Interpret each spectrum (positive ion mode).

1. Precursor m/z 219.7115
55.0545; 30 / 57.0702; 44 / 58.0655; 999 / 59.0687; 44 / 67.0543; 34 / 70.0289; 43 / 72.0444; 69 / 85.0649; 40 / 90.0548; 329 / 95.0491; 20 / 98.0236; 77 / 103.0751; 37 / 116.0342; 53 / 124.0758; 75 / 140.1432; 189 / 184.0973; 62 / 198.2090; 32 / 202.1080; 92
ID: Likely multiply charged ion. This ion alone may not settle the call. The spectrum may be mixed. It comes off at 6.6 min. Energy setting: 40.

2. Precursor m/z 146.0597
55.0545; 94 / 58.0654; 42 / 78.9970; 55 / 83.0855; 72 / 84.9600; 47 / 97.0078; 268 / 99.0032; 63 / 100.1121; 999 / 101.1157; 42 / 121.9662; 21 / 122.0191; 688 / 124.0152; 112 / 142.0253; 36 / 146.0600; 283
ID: Tentative composition C9H8NO+. This spectrum alone may not be enough to confirm it. Some main peaks are unassigned, so the spectrum may be mixed. The spectrum may be mixed. It comes off at 6.7 min. Energy setting: 40.

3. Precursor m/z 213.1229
58.0655; 999 C3H8N+ / 84.9597; 292 / 88.0761; 76 C4H10NO+ / 90.9032; 136 / 100.0751; 68 C5H10NO+ / 104.8992; 70 / 107.0492; 75 C7H7O+ / 123.1164; 80 C9H15+ (CH2N2O3 lost) / 149.9404; 171
ID: Tentative composition C10H17N2O3+. The spectrum may be mixed. It comes off at 7.1 min. Energy setting: 40.

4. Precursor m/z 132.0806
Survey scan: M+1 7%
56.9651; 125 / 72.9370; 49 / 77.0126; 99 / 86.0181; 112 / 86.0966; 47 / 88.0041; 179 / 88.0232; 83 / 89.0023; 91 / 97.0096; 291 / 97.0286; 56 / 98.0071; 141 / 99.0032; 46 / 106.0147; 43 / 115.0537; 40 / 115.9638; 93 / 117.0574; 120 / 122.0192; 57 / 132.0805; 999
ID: Ion formula C9H10N+; adduct and structure open. This scan alone may not settle the call. It comes off at 7.5 min. Energy setting: 40.

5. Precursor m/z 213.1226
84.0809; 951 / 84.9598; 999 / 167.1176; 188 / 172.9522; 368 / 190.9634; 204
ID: Precursor loses CH2O2 to 167.1176, C5H7NO3 to 84.0809. It comes off at 5.8 min. Energy setting: 40.

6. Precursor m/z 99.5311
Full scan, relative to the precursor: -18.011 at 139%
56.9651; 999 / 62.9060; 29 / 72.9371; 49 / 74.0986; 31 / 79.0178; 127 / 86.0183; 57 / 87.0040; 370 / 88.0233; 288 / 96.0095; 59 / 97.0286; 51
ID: Unassigned. It comes off at 7.2 min. Energy setting: 40.

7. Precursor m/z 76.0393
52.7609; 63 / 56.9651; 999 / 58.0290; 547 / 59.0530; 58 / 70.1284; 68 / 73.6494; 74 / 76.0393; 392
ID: C2H6NO2+; most likely C2H5NO2 as [M+H]+. No structure assigned. It comes off at 5.7 min. Energy setting: 40.

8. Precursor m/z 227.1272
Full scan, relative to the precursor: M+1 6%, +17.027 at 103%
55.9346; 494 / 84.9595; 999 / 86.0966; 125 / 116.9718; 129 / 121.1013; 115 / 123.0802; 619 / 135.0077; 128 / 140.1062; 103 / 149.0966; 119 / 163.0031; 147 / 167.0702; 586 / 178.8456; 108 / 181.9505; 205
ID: No confident match or formula. It comes off at 7.9 min. Energy setting: 40.

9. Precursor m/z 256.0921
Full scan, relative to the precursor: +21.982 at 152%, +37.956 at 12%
58.0654; 43 C3H8N+ / 61.9172; 24 / 69.0446; 25 / 81.9352; 23 / 84.9597; 97 / 97.0396; 267 C4H5N2O+ / 140.0455; 999 C5H6N3O2+ / 140.1331; 27
ID: Likely 5-Formyl-deoxycytidine, Nc1nc(=O)n(C2CC(O)C(CO)O2)cc1C=O or a close isomer (C10H13N3O5, [M+H]+). Class: Pyrimidine nucleosides. It comes off at 6.4 min. Energy setting: 40.
Ranked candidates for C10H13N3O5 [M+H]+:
  5-Formyl-deoxycytidine, Nc1nc(=O)n(C2CC(O)C(CO)O2)cc1C=O (12%)
  not listed (88%)

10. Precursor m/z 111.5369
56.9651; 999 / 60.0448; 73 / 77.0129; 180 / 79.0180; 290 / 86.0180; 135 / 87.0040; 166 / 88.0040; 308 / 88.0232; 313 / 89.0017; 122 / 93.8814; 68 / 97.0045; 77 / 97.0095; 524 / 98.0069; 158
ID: Unassigned. The spectrum may be mixed. It comes off at 7.7 min. Energy setting: 40.

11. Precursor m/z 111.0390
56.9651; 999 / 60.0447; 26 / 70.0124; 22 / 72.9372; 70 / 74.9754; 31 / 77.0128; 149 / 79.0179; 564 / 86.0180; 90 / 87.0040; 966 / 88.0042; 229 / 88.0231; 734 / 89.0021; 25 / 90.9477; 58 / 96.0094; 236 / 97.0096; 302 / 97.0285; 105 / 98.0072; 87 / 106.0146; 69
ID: No confident match or formula. It comes off at 6.1 min. Energy setting: 40.

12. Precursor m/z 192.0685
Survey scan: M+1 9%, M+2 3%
56.0498; 652 C3H6N+ / 58.0655; 142 C3H8N+ / 61.0108; 584 C2H5S+ / 80.9453; 77 / 98.0602; 670 C5H8NO+ (C2H6O2S lost) / 102.0553; 175 C4H8NO2+ (C3H6OS lost) / 104.0526; 999 C4H10NS+ (C3H4O3 lost) / 105.0031; 108 / 105.0701; 804 / 116.9658; 98 / 123.9644; 96 / 128.0191; 151 / 128.1067; 512 C7H14NO+ (O2S lost) / 133.0316; 367 C5H9O2S+ (C2H5NO lost) / 133.0648; 675 / 139.9813; 115 / 144.0651; 345 C6H10NO3+ (CH4S lost) / 150.0582; 185 C5H12NO2S+ (C2H2O lost)
ID: C7H14NO3S+; most likely C7H13NO3S as [M+H]+. No structure assigned. Class: Carboxylic acids and derivatives. It comes off at 7.3 min. Energy setting: 40.
Ranked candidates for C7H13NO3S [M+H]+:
  N-acetyl-dl-methionine, CSCCC(NC(C)=O)C(=O)O (33%)
  2-(butanoylamino)-3-sulfanylpropanoic acid, CCCC(=O)NC(CS)C(=O)O (3%)
  not listed (64%)

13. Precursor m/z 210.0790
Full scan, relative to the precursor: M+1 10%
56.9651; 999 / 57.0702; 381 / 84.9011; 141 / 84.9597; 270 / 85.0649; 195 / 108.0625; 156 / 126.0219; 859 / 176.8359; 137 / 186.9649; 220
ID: Tentative composition C7H16NO4S+. This spectrum alone may not be enough to confirm it. Some main peaks are unassigned, so the spectrum may be mixed. It comes off at 6.2 min. Energy setting: 40.

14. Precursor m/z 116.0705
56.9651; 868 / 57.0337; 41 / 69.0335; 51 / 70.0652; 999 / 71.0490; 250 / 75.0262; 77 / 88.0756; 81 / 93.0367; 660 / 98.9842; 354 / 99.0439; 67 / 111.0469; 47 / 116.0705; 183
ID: Tentative composition C5H10NO2+. Some main peaks are unassigned, so the spectrum may be mixed. The spectrum may be mixed. It comes off at 6.0 min. Energy setting: 40.

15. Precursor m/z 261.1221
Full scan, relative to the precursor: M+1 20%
58.0651; 97 C3H8N+ / 70.0653; 216 C4H8N+ / 82.0650; 74 C5H8N+ / 84.0805; 89 C5H10N+ / 98.0601; 84 C5H8NO+ / 116.0706; 364 C5H10NO2+ / 128.0706; 79 C6H10NO2+ / 130.0653; 420 C9H8N+ / 132.0444; 215 C8H6NO+ / 146.0598; 82 C9H8NO+ / 157.0757; 139 C10H9N2+ / 158.0599; 919 C10H8NO+ / 159.0641; 32 / 160.0755; 119 C10H10NO+ / 175.0862; 266 C10H11N2O+ (C4H6O2 lost) / 186.0553; 31 / 215.1172; 143 C13H15N2O+ (CH2O2 lost) / 261.1235; 999 C14H17N2O3+ (precursor)
ID: C14H17N2O3+; most likely C14H16N2O3 as [M+H]+. No structure assigned. Class: Carboxylic acids and derivatives. It comes off at 7.6 min. Energy setting: 40.
Ranked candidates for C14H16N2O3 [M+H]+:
  CC1(C)NC(C(=O)O)CC12C(O)=Nc1ccccc12 (in silico) (13%)
  CCC1NC(C(=O)O)CC12C(=O)Nc1ccccc12 (in silico) (5%)
  not listed (82%)

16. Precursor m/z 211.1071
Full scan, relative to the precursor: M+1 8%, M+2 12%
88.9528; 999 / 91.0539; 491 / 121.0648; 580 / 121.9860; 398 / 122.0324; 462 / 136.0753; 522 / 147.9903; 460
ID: Ion formula C10H15N2O3+; adduct and structure open. This ion alone may not settle the call. Some main peaks are unassigned, so the spectrum may be mixed. It comes off at 7.5 min. Energy setting: 40.

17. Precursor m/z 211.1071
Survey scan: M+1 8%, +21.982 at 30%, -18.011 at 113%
56.9650; 191 / 58.0653; 112 C3H8N+ / 58.9679; 103 / 68.0496; 133 C4H6N+ / 70.0653; 135 C4H8N+ / 88.9528; 157 / 89.0602; 133 C4H9O2+ / 103.8740; 130 / 105.0338; 162 C7H5O+ / 114.0550; 164 C5H8NO2+ (C5H7NO lost) / 137.1075; 222 C8H13N2+ (C2H2O3 lost) / 151.0384; 249 C8H7O3+ (C2H8N2 lost) / 165.1030; 999 C9H13N2O+ (CH2O2 lost) / 192.1012; 152 / 193.0975; 195 C10H13N2O2+ (H2O lost) / 211.1075; 239 C10H15N2O3+ (precursor)
ID: Tentatively Pelopurin A, O=C1C2CCCN2C(=O)C2(O)CCCN12 or a related isomer (C10H14N2O3, [M+H]+). Class: Carboxylic acids and derivatives. It comes off at 6.7 min. Energy setting: 40.
Ranked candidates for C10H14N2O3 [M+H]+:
  Pelopurin A, O=C1C2CCCN2C(=O)C2(O)CCCN12 (54%)
  C=CCC1C(=O)N2CCCC2C(=O)N1O (5%)
  O=C(O)C1CCCN1C(=O)C1=NCCC1 (in silico) (3%)
  not listed (38%)

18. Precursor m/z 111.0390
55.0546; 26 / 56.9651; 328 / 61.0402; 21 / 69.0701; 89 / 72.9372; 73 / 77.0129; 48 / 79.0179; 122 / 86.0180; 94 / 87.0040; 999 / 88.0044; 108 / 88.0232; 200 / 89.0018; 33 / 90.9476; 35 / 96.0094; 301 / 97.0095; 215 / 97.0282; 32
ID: Not annotated. The spectrum may be mixed. It comes off at 7.7 min. Energy setting: 40.

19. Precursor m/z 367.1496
63.9451; 228 / 92.8908; 249 / 95.8651; 258 / 118.0651; 456 C8H8N+ / 146.0601; 999 C9H8NO+ / 156.0798; 334 C11H10N+ / 188.0707; 312 C11H10NO2+ / 229.0987; 409 / 249.7202; 289
ID: Tentative composition C17H23N2O7+. This scan alone may not settle the call. It comes off at 7.5 min. Energy setting: 40.
Ranked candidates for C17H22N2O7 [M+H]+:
  1-beta-D-Glucopyranosyl-L-tryptophan, NC(Cc1cn(C2OC(CO)C(O)C(O)C2O)c2ccccc12)C(=O)O (8%)
  O=C(O)C1Cc2c([nH]c3ccccc23)C(C(O)C(O)C(O)C(O)CO)N1 (4%)
  NC(Cc1c[nH]c2ccccc12)C(=O)C(O)C(=O)C(O)C(O)C(O)CO (3%)
  NC(Cc1c[nH]c2ccccc12)C(=O)OCC(=O)C(O)C(O)C(O)CO (3%)
  not listed (82%)

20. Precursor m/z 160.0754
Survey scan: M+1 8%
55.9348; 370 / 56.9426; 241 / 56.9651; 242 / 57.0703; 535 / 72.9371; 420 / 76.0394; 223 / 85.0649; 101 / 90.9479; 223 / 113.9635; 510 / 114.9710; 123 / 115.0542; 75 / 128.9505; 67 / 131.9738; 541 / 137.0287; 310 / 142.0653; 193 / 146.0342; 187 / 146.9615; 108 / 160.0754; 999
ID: Ion formula C10H10NO+; adduct and structure open. Possibly formed in the source. Some main peaks are unassigned, so the spectrum may be mixed. It comes off at 7.0 min. Energy setting: 40.

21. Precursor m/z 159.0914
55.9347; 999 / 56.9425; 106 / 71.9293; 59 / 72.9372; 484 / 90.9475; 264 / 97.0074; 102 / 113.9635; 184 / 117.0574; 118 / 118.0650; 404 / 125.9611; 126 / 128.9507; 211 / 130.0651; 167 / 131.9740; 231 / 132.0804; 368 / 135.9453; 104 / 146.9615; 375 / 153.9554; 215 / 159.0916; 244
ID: Likely inorganic or metal-containing ion. The spectrum may be mixed. It comes off at 7.7 min. Energy setting: 40.

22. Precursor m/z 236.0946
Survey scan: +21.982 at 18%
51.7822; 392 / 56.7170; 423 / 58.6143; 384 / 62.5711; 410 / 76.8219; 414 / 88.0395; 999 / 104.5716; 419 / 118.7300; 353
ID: Ion formula C9H18NO4S+; adduct and structure open. This scan alone may not settle the call. Some main peaks are unassigned, so the spectrum may be mixed. It comes off at 7.2 min. Energy setting: 40.

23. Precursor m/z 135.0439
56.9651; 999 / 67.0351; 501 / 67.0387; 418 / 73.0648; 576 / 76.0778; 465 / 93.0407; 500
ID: Tentative composition C8H7O2+. Possibly formed in the source. Some main peaks are unassigned, so the spectrum may be mixed. The spectrum may be mixed. It comes off at 7.1 min. Energy setting: 40.

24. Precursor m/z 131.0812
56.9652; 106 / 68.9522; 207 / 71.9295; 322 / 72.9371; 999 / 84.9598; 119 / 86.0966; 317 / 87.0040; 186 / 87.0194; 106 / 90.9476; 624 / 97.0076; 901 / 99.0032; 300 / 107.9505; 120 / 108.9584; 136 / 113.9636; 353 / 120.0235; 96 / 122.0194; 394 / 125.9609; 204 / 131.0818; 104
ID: Tentative composition C5H11N2O2+. This ion alone may not settle the call. Some main peaks are unassigned, so the spectrum may be mixed. The spectrum may be mixed. It comes off at 6.1 min. Energy setting: 40.

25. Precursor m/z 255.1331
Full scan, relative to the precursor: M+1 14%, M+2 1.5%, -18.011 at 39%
56.0497; 68 C3H6N+ / 67.0541; 60 C5H7+ / 82.0653; 128 C5H8N+ / 84.0809; 401 C5H10N+ / 94.0650; 195 C6H8N+ / 96.0809; 71 C6H10N+ / 120.0809; 110 C8H10N+ / 132.0805; 58 C9H10N+ / 133.0882; 63 / 134.0960; 49 C9H12N+ / 146.0966; 61 C10H12N+ / 148.1122; 999 C10H14N+ / 149.1144; 71 / 158.0965; 122 C11H12N+ (CH7NO4 lost) / 175.1232; 663 C11H15N2+ (CH4O4 lost) / 176.1075; 46 C11H14NO+ (CH5NO3 lost) / 176.1257; 57 / 237.1221; 46
ID: Tentatively pyrraline, NC(CCCCn1c(C=O)ccc1CO)C(=O)O (C12H18N2O4, [M+H]+). Class: Carboxylic acids and derivatives. It comes off at 7.2 min. Energy setting: 40.
Ranked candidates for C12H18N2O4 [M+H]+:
  pyrraline, NC(CCCCn1c(C=O)ccc1CO)C(=O)O (69%)
  NC(CCCCc1cc(CO)[nH]c1C=O)C(=O)O (4%)
  not listed (27%)

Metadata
Organism: Canis lupus familiaris
MS platform: Thermo Q Exactive Orbitrap
Material: serum
Sample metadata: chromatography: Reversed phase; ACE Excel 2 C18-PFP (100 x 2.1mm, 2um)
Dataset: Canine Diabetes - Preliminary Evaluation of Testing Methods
